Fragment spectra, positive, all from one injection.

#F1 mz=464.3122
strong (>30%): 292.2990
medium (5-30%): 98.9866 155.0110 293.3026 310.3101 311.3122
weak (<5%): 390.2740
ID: Ion formula C23H47NO6P+; adduct and structure open. A better scan would help confirm this. Retention 421 s.

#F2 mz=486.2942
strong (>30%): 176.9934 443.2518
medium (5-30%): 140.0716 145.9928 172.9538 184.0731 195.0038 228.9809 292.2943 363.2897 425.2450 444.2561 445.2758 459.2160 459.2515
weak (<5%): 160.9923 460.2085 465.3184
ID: Ion formula C23H46NNaO6P+; adduct and structure open. Retention 421 s.

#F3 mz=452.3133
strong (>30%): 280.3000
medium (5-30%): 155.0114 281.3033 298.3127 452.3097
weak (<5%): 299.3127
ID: Tentatively the lipid LPE O-17:1 (C22H46NO6P, [M+H]+). (p = 0.63). Retention 426 s.
Peak formulas, by exact mass: 155.0114 = C3H8O5P+ | 280.3000 = C19H38N+ | 298.3127 = C19H40NO+

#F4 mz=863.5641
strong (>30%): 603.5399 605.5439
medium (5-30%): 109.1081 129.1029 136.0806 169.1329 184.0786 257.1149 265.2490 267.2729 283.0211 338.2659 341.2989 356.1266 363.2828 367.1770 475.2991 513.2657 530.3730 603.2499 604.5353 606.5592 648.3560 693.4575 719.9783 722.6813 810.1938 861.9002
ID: Likely formula C45H83O13P ([M+H]+, ion C45H84O13P+). Class: Glycerophospholipids. (p = 0.74). Retention 429 s.
Peak formulas, by exact mass: 257.1149 = C9H22O6P+ | 367.1770 = C19H27O7+ | 603.5399 = C39H71O4+ | 693.4575 = C32H70O13P+

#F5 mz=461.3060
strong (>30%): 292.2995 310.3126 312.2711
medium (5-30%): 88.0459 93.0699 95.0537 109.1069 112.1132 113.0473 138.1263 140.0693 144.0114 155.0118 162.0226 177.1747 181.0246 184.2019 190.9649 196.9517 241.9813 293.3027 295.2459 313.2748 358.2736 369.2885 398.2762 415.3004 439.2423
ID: By mass alone: 112.1132 C7H14N+, 93.0699 C7H9+. Retention 430 s.

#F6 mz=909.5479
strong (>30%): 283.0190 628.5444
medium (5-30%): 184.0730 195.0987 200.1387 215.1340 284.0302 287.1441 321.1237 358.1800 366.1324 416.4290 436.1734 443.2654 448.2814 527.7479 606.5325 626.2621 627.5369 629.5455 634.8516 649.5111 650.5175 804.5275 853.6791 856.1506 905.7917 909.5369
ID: Probably PI 38:4, C47H83O13P, as [M+Na]+. (p = 0.74). Retention 430 s.
Peak formulas, by exact mass: 184.0730 = C9H12O4+• | 283.0190 = C6H13NaO9P+ | 287.1441 = C21H19O+ | 321.1237 = C15H23NaO4P+

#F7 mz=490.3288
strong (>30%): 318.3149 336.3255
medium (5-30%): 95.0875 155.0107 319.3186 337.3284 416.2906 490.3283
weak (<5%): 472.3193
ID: Ion formula C25H49NO6P+; adduct and structure open. A better scan would help confirm this. Retention 433 s.

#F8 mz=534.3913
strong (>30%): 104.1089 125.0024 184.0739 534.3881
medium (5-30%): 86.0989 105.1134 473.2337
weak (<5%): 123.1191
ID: Likely formula C28H56NO6P ([M+H]+, ion C28H57NO6P+). A better scan would help confirm this. (p = 0.77). Retention 433 s.
Peak formulas, by exact mass: 184.0739 = C5H15NO4P+ | 534.3881 = C28H57NO6P+ precursor

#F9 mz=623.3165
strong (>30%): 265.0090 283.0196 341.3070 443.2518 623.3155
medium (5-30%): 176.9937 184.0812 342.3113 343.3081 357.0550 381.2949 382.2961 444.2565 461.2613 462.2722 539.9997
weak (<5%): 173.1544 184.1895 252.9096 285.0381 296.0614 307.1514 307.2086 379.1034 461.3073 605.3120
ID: Tentatively the lipid LPI 18:0 (C27H53O12P, [M+Na]+). (p = 0.66). Retention 433 s.
Peak formulas, by exact mass: 173.1544 = C10H21O2+ | 176.9937 = C3H7NaO5P+ | 265.0090 = C6H11NaO8P+ | 283.0196 = C6H13NaO9P+ | 307.2086 = C22H27O+ | 341.3070 = C21H41O3+ | 379.1034 = C11H24O12P+ | 461.3073 = C24H46O6P+ | 605.3120 = C27H51NaO11P+ (H2O lost) | 623.3155 = C27H53NaO12P+ precursor

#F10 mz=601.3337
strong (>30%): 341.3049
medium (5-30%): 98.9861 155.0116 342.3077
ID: Tentatively the lipid LPI 18:0 (C27H53O12P, [M+H]+). (p = 0.70). Retention 434 s.
Peak formulas, by exact mass: 155.0116 = C3H8O5P+ | 341.3049 = C21H41O3+

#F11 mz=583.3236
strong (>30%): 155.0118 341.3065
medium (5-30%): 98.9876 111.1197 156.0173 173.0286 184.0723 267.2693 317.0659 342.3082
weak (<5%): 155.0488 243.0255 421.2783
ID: Best ion formula, uncertain: C27H52O11P+. A better scan would help confirm this. (p = 0.72). Retention 434 s.
Peak formulas, by exact mass: 155.0118 = C3H8O5P+ | 267.2693 = C18H35O+ | 341.3065 = C21H41O3+

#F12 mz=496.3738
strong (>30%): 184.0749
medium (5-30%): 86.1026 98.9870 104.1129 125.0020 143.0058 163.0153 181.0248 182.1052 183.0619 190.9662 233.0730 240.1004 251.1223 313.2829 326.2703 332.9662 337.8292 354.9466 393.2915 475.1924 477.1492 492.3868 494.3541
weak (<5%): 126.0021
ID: Best ion formula, uncertain: C25H55NO6P+. Class: Glycerophospholipids. (p = 0.56). Retention 435 s.
Peak formulas, by exact mass: 163.0153 = C5H8O4P+ | 184.0749 = C5H15NO4P+ | 240.1004 = C8H19NO5P+
Possible structures for C25H54NO6P [M+H]+ (probability): 30% 1-O-Hexadecyl-2-O-methyl-rac-glycero-3-phosphocholine, CCCCCCCCCCCCCCCCOCC(COP(=O)([O-])OCC[N+](C)(C)C)OC | 6% 1-O-hexadecyl-2-C-methyl-3-phosphatidylcholine, CCCCCCCCCCCCCCCCOCC(C)(O)COP(=O)([O-])OCC[N+](C)(C)C | 64% none of these

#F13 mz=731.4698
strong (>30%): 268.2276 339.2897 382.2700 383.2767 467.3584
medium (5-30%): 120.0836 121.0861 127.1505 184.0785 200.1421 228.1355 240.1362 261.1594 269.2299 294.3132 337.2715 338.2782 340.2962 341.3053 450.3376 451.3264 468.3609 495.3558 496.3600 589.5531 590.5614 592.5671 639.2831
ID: Best ion formula, uncertain: C38H63N6O8+. (p = 0.67). Retention 435 s.
Peak formulas, by exact mass: 121.0861 = C5H13O3+ | 228.1355 = C10H18N3O3+ | 240.1362 = C11H18N3O3+ | 268.2276 = C16H30NO2+ | 338.2782 = C14H36N5O4+ | 495.3558 = C26H47N4O5+

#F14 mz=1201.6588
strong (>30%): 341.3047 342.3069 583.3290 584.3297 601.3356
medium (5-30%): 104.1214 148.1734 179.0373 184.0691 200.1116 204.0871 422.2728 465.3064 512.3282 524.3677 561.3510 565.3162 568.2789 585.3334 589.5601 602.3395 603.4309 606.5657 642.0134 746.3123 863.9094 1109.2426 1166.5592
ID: Best ion formula, uncertain: C54H107O24P2+. Some main peaks are unassigned, so the spectrum may be mixed. Retention 436 s.

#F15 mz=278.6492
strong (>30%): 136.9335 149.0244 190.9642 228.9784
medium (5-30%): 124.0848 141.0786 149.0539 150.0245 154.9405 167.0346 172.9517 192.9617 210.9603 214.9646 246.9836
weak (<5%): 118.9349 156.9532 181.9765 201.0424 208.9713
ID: Likely inorganic or metal-containing ion. (p = 0.80). Retention 440 s.

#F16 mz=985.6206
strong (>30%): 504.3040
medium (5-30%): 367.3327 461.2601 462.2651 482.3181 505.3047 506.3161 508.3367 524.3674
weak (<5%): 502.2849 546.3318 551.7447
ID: Best ion formula, uncertain: C46H96N2NaO14P2+. Retention 441 s.

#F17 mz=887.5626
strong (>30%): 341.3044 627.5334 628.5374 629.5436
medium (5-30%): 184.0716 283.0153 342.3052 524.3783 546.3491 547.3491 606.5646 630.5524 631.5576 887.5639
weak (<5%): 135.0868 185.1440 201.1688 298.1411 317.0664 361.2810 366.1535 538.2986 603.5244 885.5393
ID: Tentatively the lipid PI 38:4 (C47H83O13P, [M+H]+). (p = 0.52). Retention 442 s.
Peak formulas, by exact mass: 283.0153 = C15H8O4P+ | 546.3491 = C32H51O5P+• | 547.3491 = C28H51O10+ | 603.5244 = C35H71O7+ | 887.5639 = C47H84O13P+ precursor

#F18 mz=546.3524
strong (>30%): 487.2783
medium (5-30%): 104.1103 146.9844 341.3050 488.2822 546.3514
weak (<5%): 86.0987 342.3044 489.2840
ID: Ion formula C26H54NNaO7P+; adduct and structure open. A better scan would help confirm this. Retention 442 s.

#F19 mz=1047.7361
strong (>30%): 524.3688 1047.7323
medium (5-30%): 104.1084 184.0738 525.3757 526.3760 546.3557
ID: Ion formula C52H109N2O14P2+; adduct and structure open. Some main peaks are unassigned, so the spectrum may be mixed. Retention 444 s.

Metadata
Source: Homo sapiens
MS platform: maXis
Material: sputum
Extract: ethyl acetate and methanol
Method: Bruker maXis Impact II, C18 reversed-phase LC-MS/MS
Clinical group: cystic fibrosis
Project: Longitudinal CF Sputum Samples
Keywords: Cystic Fibrosis
MassIVE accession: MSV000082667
